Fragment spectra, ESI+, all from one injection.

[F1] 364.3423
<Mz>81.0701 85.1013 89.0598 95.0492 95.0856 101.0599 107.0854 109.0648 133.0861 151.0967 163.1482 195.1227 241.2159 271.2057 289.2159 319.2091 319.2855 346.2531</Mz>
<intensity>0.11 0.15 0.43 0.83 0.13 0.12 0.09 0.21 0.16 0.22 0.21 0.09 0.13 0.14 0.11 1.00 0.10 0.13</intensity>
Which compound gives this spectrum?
Likely formula C20H42O4 ([M+NH4]+, ion C20H46NO4+). Likely class: Organooxygen compounds. This scan alone may not settle the call. Observed at 10.8 min.
Possible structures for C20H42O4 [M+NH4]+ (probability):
- 2-[2-(2-tetradecoxyethoxy)ethoxy]ethanol, CCCCCCCCCCCCCCOCCOCCOCCO: 33%
- 2-[2-(2-tetradecan-2-yloxyethoxy)ethoxy]ethanol, CCCCCCCCCCCCC(C)OCCOCCOCCO: 7%
- something else: 60%
Peak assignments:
- 81.0701: C6H9+
- 85.1013: C6H13+
- 95.0492: C6H7O+
- 95.0856: C7H11+
- 101.0599: C5H9O2+
- 107.0854: C8H11+
- 109.0648: C7H9O+
- 151.0967: C6H15O4+
- 163.1482: C12H19+
- 319.2855: C18H39O4+

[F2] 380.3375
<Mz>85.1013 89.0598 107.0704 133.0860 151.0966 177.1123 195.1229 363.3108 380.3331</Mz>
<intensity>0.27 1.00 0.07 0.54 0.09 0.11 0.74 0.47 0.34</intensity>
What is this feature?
[M+NH4]+ of C20H42O5; probably 3,6,9,12-Tetraoxatetracosan-1-ol, CCCCCCCCCCCCOCCOCCOCCOCCO or a near isomer. Observed at 10.8 min.
Possible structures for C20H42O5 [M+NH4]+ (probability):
- 3,6,9,12-Tetraoxatetracosan-1-ol, CCCCCCCCCCCCOCCOCCOCCOCCO: 83%
- 2-[2-[2-[2-(3-methylundecoxy)ethoxy]ethoxy]ethoxy]ethanol, CCCCCCCCC(C)CCOCCOCCOCCOCCO: 6%
- something else: 11%
Peak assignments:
- 85.1013: C6H13+
- 107.0704: C4H11O3+
- 151.0966: C6H15O4+
- 195.1229: C8H19O5+
- 363.3108: C20H43O5+
- 380.3331: C20H46NO5+ precursor

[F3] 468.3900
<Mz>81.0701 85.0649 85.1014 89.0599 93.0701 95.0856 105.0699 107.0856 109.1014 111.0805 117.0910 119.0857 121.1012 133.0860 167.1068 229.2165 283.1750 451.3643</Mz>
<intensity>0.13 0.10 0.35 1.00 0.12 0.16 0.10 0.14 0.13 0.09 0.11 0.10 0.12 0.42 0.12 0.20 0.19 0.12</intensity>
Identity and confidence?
Likely formula C24H50O7 ([M+NH4]+, ion C24H54NO7+). Likely class: Organooxygen compounds. This scan alone may not settle the call. Observed at 10.9 min.
Possible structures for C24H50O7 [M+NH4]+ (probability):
- CCCCCCCCCCOCC(C)OCC(C)OCCOCCOCCOCCO (in silico): 13%
- something else: 87%
Peak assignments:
- 81.0701: C6H9+
- 85.0649: C5H9O+
- 85.1014: C6H13+
- 93.0701: C7H9+
- 95.0856: C7H11+
- 105.0699: C8H9+
- 107.0856: C8H11+
- 109.1014: C8H13+
- 111.0805: C7H11O+
- 117.0910: C6H13O2+
- 119.0857: C9H11+
- 121.1012: C9H13+
- 167.1068: C10H15O2+
- 229.2165: C14H29O2+
- 283.1750: C12H27O7+
- 451.3643: C24H51O7+

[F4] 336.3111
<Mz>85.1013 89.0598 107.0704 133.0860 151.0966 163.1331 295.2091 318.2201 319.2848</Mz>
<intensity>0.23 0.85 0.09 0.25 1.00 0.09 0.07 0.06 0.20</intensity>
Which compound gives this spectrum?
[M+NH4]+ of C18H38O4; probably Triethylene Glycol Monododecyl Ether, CCCCCCCCCCCCOCCOCCOCCO or a near isomer. Observed at 10.9 min.
Possible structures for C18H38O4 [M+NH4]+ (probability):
- Triethylene Glycol Monododecyl Ether, CCCCCCCCCCCCOCCOCCOCCO: 71%
- 2-[2-[2-(10-methylundecoxy)ethoxy]ethoxy]ethanol, CC(C)CCCCCCCCCOCCOCCOCCO: 6%
- 2-[2-[2-(3-methylundecoxy)ethoxy]ethoxy]ethanol, CCCCCCCCC(C)CCOCCOCCOCCO: 5%
- 2-[2-[2-(9-methylundecoxy)ethoxy]ethoxy]ethanol, CCC(C)CCCCCCCCOCCOCCOCCO: 4%
- 2-[2-[2-(5-methylundecoxy)ethoxy]ethoxy]ethanol, CCCCCCC(C)CCCCOCCOCCOCCO: 3%
- something else: 11%
Peak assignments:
- 85.1013: C6H13+
- 107.0704: C4H11O3+
- 151.0966: C6H15O4+
- 163.1331: C8H19O3+
- 319.2848: C18H39O4+

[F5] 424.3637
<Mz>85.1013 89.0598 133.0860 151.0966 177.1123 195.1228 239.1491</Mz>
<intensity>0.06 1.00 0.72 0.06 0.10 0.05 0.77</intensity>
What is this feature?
[M+NH4]+ of C22H46O6; probably Laureth-5, CCCCCCCCCCCCOCCOCCOCCOCCOCCO or a near isomer. Observed at 10.9 min.
Possible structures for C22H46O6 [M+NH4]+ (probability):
- Laureth-5, CCCCCCCCCCCCOCCOCCOCCOCCOCCO: 80%
- something else: 20%
Peak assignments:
- 85.1013: C6H13+
- 151.0966: C6H15O4+
- 195.1228: C8H19O5+
- 239.1491: C10H23O6+

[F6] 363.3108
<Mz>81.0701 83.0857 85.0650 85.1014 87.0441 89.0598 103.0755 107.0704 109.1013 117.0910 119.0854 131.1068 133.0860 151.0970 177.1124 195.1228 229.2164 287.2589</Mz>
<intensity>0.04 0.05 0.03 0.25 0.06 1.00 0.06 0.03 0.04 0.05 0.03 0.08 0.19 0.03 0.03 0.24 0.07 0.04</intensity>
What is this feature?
[M+H]+ of C20H42O5; a weak lead is 3,6,9,12-Tetraoxatetracosan-1-ol, CCCCCCCCCCCCOCCOCCOCCOCCO or something close to it. Likely class: Organooxygen compounds. Observed at 10.9 min.
Possible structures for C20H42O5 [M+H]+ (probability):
- 3,6,9,12-Tetraoxatetracosan-1-ol, CCCCCCCCCCCCOCCOCCOCCOCCO: 30%
- 2-[2-[2-[2-(3-methylundecoxy)ethoxy]ethoxy]ethoxy]ethanol, CCCCCCCCC(C)CCOCCOCCOCCOCCO: 3%
- something else: 67%
Peak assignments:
- 83.0857: C6H11+
- 85.1014: C6H13+
- 87.0441: C4H7O2+
- 103.0755: C5H11O2+
- 117.0910: C6H13O2+
- 131.1068: C7H15O2+
- 195.1228: C8H19O5+
- 229.2164: C14H29O2+

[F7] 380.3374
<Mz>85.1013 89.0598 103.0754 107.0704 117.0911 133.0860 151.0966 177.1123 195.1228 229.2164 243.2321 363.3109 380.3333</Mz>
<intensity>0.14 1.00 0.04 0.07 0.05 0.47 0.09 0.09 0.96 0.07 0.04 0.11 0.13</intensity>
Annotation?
[M+NH4]+ of C20H42O5; probably 3,6,9,12-Tetraoxatetracosan-1-ol, CCCCCCCCCCCCOCCOCCOCCOCCO or a near isomer. Observed at 10.9 min.
Possible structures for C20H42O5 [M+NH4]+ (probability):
- 3,6,9,12-Tetraoxatetracosan-1-ol, CCCCCCCCCCCCOCCOCCOCCOCCO: 82%
- 2-[2-[2-[2-(3-methylundecoxy)ethoxy]ethoxy]ethoxy]ethanol, CCCCCCCCC(C)CCOCCOCCOCCOCCO: 6%
- something else: 12%
Peak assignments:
- 85.1013: C6H13+
- 107.0704: C4H11O3+
- 117.0911: C6H13O2+
- 151.0966: C6H15O4+
- 195.1228: C8H19O5+
- 363.3109: C20H43O5+
- 380.3333: C20H46NO5+ precursor

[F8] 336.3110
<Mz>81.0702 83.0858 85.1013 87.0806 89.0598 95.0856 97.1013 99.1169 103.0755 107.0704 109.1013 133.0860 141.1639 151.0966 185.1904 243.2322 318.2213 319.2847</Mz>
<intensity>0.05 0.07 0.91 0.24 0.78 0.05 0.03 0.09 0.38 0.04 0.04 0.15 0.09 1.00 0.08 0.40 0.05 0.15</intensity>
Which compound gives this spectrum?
[M+NH4]+ of C18H38O4; a weak lead is Triethylene Glycol Monododecyl Ether, CCCCCCCCCCCCOCCOCCOCCO or something close to it. Observed at 11.0 min.
Peak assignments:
- 81.0702: C6H9+
- 83.0858: C6H11+
- 85.1013: C6H13+
- 87.0806: C5H11O+
- 95.0856: C7H11+
- 99.1169: C7H15+
- 103.0755: C5H11O2+
- 107.0704: C4H11O3+
- 141.1639: C10H21+
- 151.0966: C6H15O4+
- 243.2322: C15H31O2+
- 319.2847: C18H39O4+

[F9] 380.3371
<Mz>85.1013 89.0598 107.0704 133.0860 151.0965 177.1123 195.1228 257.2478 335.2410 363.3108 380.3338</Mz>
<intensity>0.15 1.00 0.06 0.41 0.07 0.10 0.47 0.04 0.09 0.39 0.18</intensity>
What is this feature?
[M+NH4]+ of C20H42O5; probably 3,6,9,12-Tetraoxatetracosan-1-ol, CCCCCCCCCCCCOCCOCCOCCOCCO or a near isomer. Likely class: Organooxygen compounds. Observed at 11.0 min.
Possible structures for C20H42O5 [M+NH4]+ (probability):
- 3,6,9,12-Tetraoxatetracosan-1-ol, CCCCCCCCCCCCOCCOCCOCCOCCO: 83%
- 2-[2-[2-[2-(3-methylundecoxy)ethoxy]ethoxy]ethoxy]ethanol, CCCCCCCCC(C)CCOCCOCCOCCOCCO: 6%
- something else: 11%
Peak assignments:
- 85.1013: C6H13+
- 107.0704: C4H11O3+
- 151.0965: C6H15O4+
- 195.1228: C8H19O5+
- 363.3108: C20H43O5+
- 380.3338: C20H46NO5+ precursor

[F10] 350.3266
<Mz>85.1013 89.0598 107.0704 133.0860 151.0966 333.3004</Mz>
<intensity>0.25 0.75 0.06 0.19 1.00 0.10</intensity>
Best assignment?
[M+NH4]+ of C19H40O4; a weak lead is 2-[2-(2-tridecoxyethoxy)ethoxy]ethanol, CCCCCCCCCCCCCOCCOCCOCCO or something close to it. Observed at 11.0 min.
Possible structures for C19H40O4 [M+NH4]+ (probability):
- 2-[2-(2-tridecoxyethoxy)ethoxy]ethanol, CCCCCCCCCCCCCOCCOCCOCCO: 57%
- something else: 43%
Peak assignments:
- 85.1013: C6H13+
- 107.0704: C4H11O3+
- 151.0966: C6H15O4+
- 333.3004: C19H41O4+

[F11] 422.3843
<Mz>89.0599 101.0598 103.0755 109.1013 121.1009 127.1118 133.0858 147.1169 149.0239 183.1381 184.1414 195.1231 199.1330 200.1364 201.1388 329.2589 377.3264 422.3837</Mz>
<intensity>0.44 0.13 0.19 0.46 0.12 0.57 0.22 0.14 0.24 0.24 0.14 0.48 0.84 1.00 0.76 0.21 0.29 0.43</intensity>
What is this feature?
Best ion formula, uncertain: C23H52NO5+. This scan alone may not settle the call. Observed at 11.1 min.
Possible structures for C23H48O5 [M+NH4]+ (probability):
- 2-[2-[2-(2-pentadecoxyethoxy)ethoxy]ethoxy]ethanol, CCCCCCCCCCCCCCCOCCOCCOCCOCCO: 17%
- something else: 83%
Peak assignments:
- 101.0598: C5H9O2+
- 103.0755: C5H11O2+
- 109.1013: C8H13+
- 121.1009: C9H13+
- 127.1118: C8H15O+
- 147.1169: C11H15+
- 183.1381: C11H19O2+
- 195.1231: C8H19O5+
- 199.1330: C11H19O3+
- 377.3264: C21H45O5+
- 422.3837: C23H52NO5+ precursor

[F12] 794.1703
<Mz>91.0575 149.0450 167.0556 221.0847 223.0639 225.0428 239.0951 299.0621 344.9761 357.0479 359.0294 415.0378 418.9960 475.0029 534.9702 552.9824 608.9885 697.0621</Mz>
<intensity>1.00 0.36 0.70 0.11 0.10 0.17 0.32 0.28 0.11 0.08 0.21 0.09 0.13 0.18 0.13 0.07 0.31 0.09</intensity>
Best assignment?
Fragments with one fitting formula: 149.0450 C5H9O5+. Observed at 11.1 min.

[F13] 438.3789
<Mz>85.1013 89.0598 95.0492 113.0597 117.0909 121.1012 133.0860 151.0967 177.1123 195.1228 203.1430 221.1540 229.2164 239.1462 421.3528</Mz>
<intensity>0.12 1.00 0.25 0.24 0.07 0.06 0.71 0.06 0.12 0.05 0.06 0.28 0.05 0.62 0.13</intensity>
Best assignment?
Likely formula C23H48O6 ([M+NH4]+, ion C23H52NO6+). Observed at 11.1 min.
Possible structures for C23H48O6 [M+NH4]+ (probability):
- 2-[2-[2-[2-(2-tridecoxyethoxy)ethoxy]ethoxy]ethoxy]ethanol, CCCCCCCCCCCCCOCCOCCOCCOCCOCCO: 38%
- something else: 62%
Peak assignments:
- 85.1013: C6H13+
- 95.0492: C6H7O+
- 113.0597: C6H9O2+
- 117.0909: C6H13O2+
- 121.1012: C9H13+
- 151.0967: C6H15O4+
- 195.1228: C8H19O5+
- 203.1430: C14H19O+
- 221.1540: C14H21O2+
- 229.2164: C14H29O2+
- 421.3528: C23H49O6+

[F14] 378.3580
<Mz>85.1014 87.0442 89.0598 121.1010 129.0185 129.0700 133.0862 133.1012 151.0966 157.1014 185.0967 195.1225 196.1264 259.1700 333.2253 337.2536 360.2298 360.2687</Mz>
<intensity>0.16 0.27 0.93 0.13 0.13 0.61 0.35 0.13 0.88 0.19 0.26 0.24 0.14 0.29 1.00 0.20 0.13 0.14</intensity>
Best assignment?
Best ion formula, uncertain: C21H48NO4+. Observed at 11.1 min.

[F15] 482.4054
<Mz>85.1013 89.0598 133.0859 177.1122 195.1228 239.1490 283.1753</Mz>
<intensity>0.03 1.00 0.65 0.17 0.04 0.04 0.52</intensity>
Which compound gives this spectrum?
Likely formula C25H52O7 ([M+NH4]+, ion C25H56NO7+). Observed at 11.1 min.
Possible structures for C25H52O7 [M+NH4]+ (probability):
- CCCCCCCCCCCCCOCCOCCOCCOCCOCCOCCO: 27%
- CCCCCCCCCCCC(C)OCCOCCOCCOCCOCCOCCO (in silico): 8%
- something else: 65%
Peak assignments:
- 195.1228: C8H19O5+
- 283.1753: C12H27O7+

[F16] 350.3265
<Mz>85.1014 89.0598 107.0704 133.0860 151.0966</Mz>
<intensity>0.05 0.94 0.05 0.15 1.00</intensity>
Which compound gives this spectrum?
[M+NH4]+ of C19H40O4; a weak lead is 2-[2-(2-tridecoxyethoxy)ethoxy]ethanol, CCCCCCCCCCCCCOCCOCCOCCO or something close to it. Observed at 11.1 min.
Possible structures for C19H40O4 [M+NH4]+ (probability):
- 2-[2-(2-tridecoxyethoxy)ethoxy]ethanol, CCCCCCCCCCCCCOCCOCCOCCO: 50%
- 2-[2-(2-tridecan-2-yloxyethoxy)ethoxy]ethanol, CCCCCCCCCCCC(C)OCCOCCOCCO: 9%
- something else: 41%
Peak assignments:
- 85.1014: C6H13+
- 107.0704: C4H11O3+
- 151.0966: C6H15O4+

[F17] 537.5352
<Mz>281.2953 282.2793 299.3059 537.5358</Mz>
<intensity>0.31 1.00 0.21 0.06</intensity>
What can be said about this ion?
[M+H]+ of C34H68N2O2; probably N-[2-(hexadecanoylamino)ethyl]hexadecanamide, CCCCCCCCCCCCCCCC(=O)NCCNC(=O)CCCCCCCCCCCCCCC or a near isomer. Observed at 11.2 min.
Possible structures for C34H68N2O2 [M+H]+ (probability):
- N-[2-(hexadecanoylamino)ethyl]hexadecanamide, CCCCCCCCCCCCCCCC(=O)NCCNC(=O)CCCCCCCCCCCCCCC: 73%
- 2-hexyl-N-[2-(2-hexyldecanoylamino)ethyl]decanamide, CCCCCCCCC(CCCCCC)C(=O)NCCNC(=O)C(CCCCCC)CCCCCCCC: 4%
- something else: 23%
Peak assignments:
- 281.2953: C18H37N2+
- 282.2793: C18H36NO+
- 299.3059: C18H39N2O+
- 537.5358: C34H69N2O2+ precursor

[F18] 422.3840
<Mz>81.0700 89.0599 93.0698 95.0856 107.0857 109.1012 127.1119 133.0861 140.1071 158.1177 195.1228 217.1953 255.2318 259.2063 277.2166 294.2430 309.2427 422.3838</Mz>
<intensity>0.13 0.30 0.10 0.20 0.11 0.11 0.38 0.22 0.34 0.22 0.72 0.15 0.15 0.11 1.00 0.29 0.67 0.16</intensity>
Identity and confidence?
Best ion formula, uncertain: C23H52NO5+. This scan alone may not settle the call. Observed at 11.2 min.
Peak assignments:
- 81.0700: C6H9+
- 93.0698: C7H9+
- 95.0856: C7H11+
- 107.0857: C8H11+
- 109.1012: C8H13+
- 127.1119: C8H15O+
- 158.1177: C8H16NO2+
- 195.1228: C8H19O5+
- 217.1953: C16H25+
- 422.3838: C23H52NO5+ precursor

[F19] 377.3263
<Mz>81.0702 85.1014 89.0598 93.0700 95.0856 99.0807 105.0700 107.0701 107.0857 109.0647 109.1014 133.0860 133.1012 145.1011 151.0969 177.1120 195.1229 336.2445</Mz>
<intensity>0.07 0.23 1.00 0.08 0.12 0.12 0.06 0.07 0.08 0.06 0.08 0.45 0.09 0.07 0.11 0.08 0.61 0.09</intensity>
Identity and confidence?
[M+H]+ of C21H44O5; a weak lead is 2-[2-[2-(2-tridecoxyethoxy)ethoxy]ethoxy]ethanol, CCCCCCCCCCCCCOCCOCCOCCOCCO or something close to it. Observed at 11.2 min.
Possible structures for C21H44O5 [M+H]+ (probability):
- 2-[2-[2-(2-tridecoxyethoxy)ethoxy]ethoxy]ethanol, CCCCCCCCCCCCCOCCOCCOCCOCCO: 60%
- something else: 40%
Peak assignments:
- 81.0702: C6H9+
- 85.1014: C6H13+
- 93.0700: C7H9+
- 95.0856: C7H11+
- 99.0807: C6H11O+
- 105.0700: C8H9+
- 107.0701: C4H11O3+
- 107.0857: C8H11+
- 109.0647: C7H9O+
- 109.1014: C8H13+
- 133.1012: C10H13+
- 145.1011: C11H13+
- 151.0969: C6H15O4+
- 195.1229: C8H19O5+

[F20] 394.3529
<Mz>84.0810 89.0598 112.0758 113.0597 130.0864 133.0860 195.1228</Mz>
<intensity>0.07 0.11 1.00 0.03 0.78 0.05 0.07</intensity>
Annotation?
Best ion formula, uncertain: C21H48NO5+. Observed at 11.2 min.
Peak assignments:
- 195.1228: C8H19O5+

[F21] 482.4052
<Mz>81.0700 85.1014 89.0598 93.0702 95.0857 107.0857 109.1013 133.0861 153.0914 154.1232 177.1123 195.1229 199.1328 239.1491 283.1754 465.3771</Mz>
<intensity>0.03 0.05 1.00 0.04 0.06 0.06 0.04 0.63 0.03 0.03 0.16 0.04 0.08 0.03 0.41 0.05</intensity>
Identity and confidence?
Likely formula C25H52O7 ([M+NH4]+, ion C25H56NO7+). Observed at 11.2 min.
Possible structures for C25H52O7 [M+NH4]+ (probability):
- CCCCCCCCCCCCCOCCOCCOCCOCCOCCOCCO: 13%
- CCCCCCCCCCCC(C)OCCOCCOCCOCCOCCOCCO (in silico): 7%
- something else: 80%
Peak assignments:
- 85.1014: C6H13+
- 95.0857: C7H11+
- 107.0857: C8H11+
- 199.1328: C11H19O3+
- 283.1754: C12H27O7+

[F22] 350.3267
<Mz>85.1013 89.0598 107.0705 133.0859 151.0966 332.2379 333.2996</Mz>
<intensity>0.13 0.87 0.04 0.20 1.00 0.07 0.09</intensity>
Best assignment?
[M+NH4]+ of C19H40O4; a weak lead is 2-[2-(2-tridecoxyethoxy)ethoxy]ethanol, CCCCCCCCCCCCCOCCOCCOCCO or something close to it. Observed at 11.2 min.
Possible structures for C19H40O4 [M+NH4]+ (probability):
- 2-[2-(2-tridecoxyethoxy)ethoxy]ethanol, CCCCCCCCCCCCCOCCOCCOCCO: 58%
- something else: 42%
Peak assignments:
- 85.1013: C6H13+
- 151.0966: C6H15O4+
- 333.2996: C19H41O4+

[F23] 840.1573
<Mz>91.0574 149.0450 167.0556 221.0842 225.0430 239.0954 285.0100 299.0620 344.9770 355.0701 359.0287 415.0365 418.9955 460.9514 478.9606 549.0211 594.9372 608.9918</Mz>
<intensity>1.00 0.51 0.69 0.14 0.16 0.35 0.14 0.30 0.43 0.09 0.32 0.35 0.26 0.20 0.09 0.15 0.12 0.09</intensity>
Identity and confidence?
Reads as siloxane background ion. Observed at 11.3 min.

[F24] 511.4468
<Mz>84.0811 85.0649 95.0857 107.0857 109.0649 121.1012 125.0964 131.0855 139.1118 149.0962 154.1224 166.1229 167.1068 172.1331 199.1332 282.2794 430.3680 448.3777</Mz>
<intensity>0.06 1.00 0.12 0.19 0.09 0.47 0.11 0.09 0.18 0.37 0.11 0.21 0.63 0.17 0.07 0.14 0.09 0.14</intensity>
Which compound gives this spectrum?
Best ion formula, uncertain: C30H59N2O4+. Observed at 11.3 min.
Peak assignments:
- 84.0811: C5H10N+
- 85.0649: C5H9O+
- 95.0857: C7H11+
- 107.0857: C8H11+
- 109.0649: C7H9O+
- 121.1012: C9H13+
- 125.0964: C8H13O+
- 131.0855: C10H11+
- 139.1118: C9H15O+
- 149.0962: C10H13O+
- 154.1224: C9H16NO+
- 166.1229: C10H16NO+
- 167.1068: C10H15O2+
- 172.1331: C9H18NO2+
- 199.1332: C11H19O3+
- 282.2794: C18H36NO+
- 430.3680: C28H48NO2+
- 448.3777: C28H50NO3+

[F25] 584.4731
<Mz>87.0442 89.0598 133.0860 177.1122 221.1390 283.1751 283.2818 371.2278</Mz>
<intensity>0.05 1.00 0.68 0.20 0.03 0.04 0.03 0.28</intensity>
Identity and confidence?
[M+NH4]+ of C30H62O9; a weak lead is CCCCCCCCCCCCCCOCCOCCOCCOCCOCCOCCOCCOCCO or something close to it. Likely class: Organooxygen compounds. Observed at 11.3 min.
Possible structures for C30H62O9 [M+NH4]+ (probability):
- CCCCCCCCCCCCCCOCCOCCOCCOCCOCCOCCOCCOCCO: 60%
- something else: 40%
Peak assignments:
- 87.0442: C4H7O2+
- 89.0598: C4H9O2+
- 133.0860: C6H13O3+
- 177.1122: C8H17O4+
- 371.2278: C16H35O9+

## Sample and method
Source given for the study: environmental samples
MS platform: Q Exactive
Study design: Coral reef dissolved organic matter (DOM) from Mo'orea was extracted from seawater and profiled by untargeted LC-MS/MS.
Setting: coral reef, Mo'orea
Method: Q Exactive LC-MS/MS, PPL extract
Material: seawater DOM (PPL extract)
Data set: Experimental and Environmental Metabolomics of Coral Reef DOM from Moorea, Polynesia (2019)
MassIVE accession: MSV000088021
